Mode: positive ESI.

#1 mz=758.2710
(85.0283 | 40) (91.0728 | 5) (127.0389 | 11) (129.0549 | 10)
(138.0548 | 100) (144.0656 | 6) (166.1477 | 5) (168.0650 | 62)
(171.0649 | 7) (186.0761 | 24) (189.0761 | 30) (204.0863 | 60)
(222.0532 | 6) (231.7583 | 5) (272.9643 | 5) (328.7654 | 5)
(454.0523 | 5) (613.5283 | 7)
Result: [M+H-H2O]+ of C30H49NO22; a weak lead is CC(=O)NC1C(OC2C(CO)OC(O)C(O)C2OC2OC(C)C(O)C(O)C2OC(C)=O)OC(CO)C(O)C1OC1OC(CO)C(OC(C)=O)C(O)C1O or something close to it. Class: Organooxygen compounds. RT 2.4 min.
Fragment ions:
  204.0863: C8H14NO5+
  189.0761: C8H13O5+
  186.0761: C8H12NO4+
  171.0649: C8H11O4+
  168.0650: C8H10NO3+
  144.0656: C6H10NO3+
  138.0548: C7H8NO2+
  129.0549: C6H9O3+
  127.0389: C6H7O3+
  85.0283: C4H5O2+

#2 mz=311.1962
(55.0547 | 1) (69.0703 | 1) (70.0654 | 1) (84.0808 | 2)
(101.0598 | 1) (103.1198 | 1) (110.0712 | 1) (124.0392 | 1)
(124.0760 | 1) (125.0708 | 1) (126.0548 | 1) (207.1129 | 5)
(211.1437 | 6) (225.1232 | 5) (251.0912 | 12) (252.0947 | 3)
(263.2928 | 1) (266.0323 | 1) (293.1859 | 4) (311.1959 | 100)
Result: Tentative composition C16H27N2O4+. A better scan would help confirm this. RT 2.4 min.
Fragment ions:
  311.1959: C16H27N2O4+ precursor
  293.1859: C16H25N2O3+ loss of H2O
  225.1232: C11H17N2O3+ loss of C5H10O
  211.1437: C11H19N2O2+
  207.1129: C11H15N2O2+
  126.0548: C6H8NO2+
  125.0708: C6H9N2O+
  124.0760: C7H10NO+
  124.0392: C6H6NO2+
  101.0598: C5H9O2+
  84.0808: C5H10N+
  70.0654: C4H8N+
  69.0703: C5H9+
  55.0547: C4H7+

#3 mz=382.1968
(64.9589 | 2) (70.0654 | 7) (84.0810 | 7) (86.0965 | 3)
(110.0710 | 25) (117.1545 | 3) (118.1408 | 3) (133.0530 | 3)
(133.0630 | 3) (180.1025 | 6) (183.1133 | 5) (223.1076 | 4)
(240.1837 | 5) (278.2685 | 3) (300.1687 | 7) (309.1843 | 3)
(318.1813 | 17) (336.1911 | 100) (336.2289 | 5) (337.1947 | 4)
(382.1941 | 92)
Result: Losses from the precursor: CH2O2 to 336.1911, CH2O2 + H2O to 318.1813. Tentative formulas, best first: C18H28N3O6+ (score 0.89, explains 73%). Top candidate: [M+H]+ of C18H27N3O6. Under C18H28N3O6+: peaks explained: 336.1911 C17H26N3O4+, 318.1813 C17H24N3O3+, 183.1133 C9H15N2O2+, 180.1025 C10H14NO2+, 110.0710 C5H8N3+, 84.0810 C5H10N+, 70.0654 C4H8N+. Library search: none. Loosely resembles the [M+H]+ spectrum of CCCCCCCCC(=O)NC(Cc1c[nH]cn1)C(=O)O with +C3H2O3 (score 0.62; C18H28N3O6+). RT 2.4 min.

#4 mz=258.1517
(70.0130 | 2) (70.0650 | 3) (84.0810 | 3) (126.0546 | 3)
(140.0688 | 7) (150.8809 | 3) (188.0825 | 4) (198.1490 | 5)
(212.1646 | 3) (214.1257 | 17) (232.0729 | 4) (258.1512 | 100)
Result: By mass alone: 126.0546 C6H8NO2+, 84.0810 C5H10N+, 70.0650 C4H8N+. Often a marker: 84.0810 (lysine or pipecolate immonium), 70.0650 (proline immonium); isomers are possible. No formula scored well. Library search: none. RT 2.4 min.

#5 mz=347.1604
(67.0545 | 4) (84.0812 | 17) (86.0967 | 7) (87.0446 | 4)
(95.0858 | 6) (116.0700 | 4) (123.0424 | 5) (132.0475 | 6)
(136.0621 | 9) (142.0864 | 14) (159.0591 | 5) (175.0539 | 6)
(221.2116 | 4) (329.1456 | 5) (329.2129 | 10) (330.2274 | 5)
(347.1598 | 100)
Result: By mass alone: 142.0864 C7H12NO2+, 116.0700 C5H10NO2+, 95.0858 C7H11+, 87.0446 C4H7O2+, 86.0967 C5H12N+, 84.0812 C5H10N+, 67.0545 C5H7+. Often a marker: 86.0967 (leucine or isoleucine immonium), 84.0812 (lysine or pipecolate immonium); isomers are possible. No formula scored well. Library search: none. RT 2.4 min.

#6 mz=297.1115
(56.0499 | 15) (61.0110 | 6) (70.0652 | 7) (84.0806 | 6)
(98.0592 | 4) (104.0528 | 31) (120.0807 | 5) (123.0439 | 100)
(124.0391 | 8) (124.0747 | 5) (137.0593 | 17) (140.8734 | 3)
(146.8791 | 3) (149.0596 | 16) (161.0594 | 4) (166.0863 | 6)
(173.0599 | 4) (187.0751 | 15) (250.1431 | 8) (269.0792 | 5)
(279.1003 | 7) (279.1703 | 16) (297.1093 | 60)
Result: Tentative composition C18H17O4+. RT 2.4 min.
Fragment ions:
  297.1093: C18H17O4+ precursor
  279.1003: C18H15O3+ loss of H2O
  187.0751: C12H11O2+
  173.0599: C11H9O2+
  161.0594: C10H9O2+
  149.0596: C9H9O2+
  137.0593: C8H9O2+
  123.0439: C7H7O2+
Structure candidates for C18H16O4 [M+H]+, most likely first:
  5,6,6a,7-tetrahydrobenzo[a]anthracene-3,4,9,10-tetrol, Oc1cc2c(cc1O)CC1CCc3c(ccc(O)c3O)C1=C2 0.06
  Rodgersinine B, CC#Cc1ccc2c(c1)OC(c1ccc(O)cc1O)C(C)O2 0.04
  not listed 0.90

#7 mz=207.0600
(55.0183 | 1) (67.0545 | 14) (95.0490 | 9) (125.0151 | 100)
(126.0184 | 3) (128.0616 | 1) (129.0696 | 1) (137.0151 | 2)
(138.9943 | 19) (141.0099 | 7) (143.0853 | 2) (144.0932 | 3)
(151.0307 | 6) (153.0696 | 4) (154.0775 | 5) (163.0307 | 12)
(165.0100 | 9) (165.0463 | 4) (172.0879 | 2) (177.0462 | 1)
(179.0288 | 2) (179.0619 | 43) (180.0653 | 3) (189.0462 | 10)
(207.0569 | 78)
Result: By mass alone: 95.0490 C6H7O+, 67.0545 C5H7+. No formula scored well. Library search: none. RT 2.4 min.

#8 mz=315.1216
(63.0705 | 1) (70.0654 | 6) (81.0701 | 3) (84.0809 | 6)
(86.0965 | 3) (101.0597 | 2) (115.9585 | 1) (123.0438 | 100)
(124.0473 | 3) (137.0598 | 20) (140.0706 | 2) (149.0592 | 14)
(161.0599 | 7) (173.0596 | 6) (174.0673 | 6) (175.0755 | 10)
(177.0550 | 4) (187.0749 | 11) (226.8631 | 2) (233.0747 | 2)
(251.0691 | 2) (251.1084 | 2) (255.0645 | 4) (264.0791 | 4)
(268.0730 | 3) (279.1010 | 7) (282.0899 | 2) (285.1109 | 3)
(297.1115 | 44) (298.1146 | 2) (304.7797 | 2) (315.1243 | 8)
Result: Likely formula C18H18O5 ([M+H]+, ion C18H19O5+). RT 2.4 min.
Fragment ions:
  315.1243: C18H19O5+ precursor
  297.1115: C18H17O4+ loss of H2O
  279.1010: C18H15O3+ loss of 2 H2O
  187.0749: C12H11O2+
  175.0755: C11H11O2+
  173.0596: C11H9O2+
  161.0599: C10H9O2+
  149.0592: C9H9O2+
  137.0598: C8H9O2+
  123.0438: C7H7O2+

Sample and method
Sample origin: Mus musculus
Mass spectrometer: Q Exactive
Treatment: BBS (control)
Strain: C57BL/6N
Sleep: ad libitum
Extract: methanol-water (1:1)
Latitude and longitude as deposited: 42.06 N, 87.67 W
Method: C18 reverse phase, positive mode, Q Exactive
Material: stool
Time: surgery
Title: ONR Primary - Stool
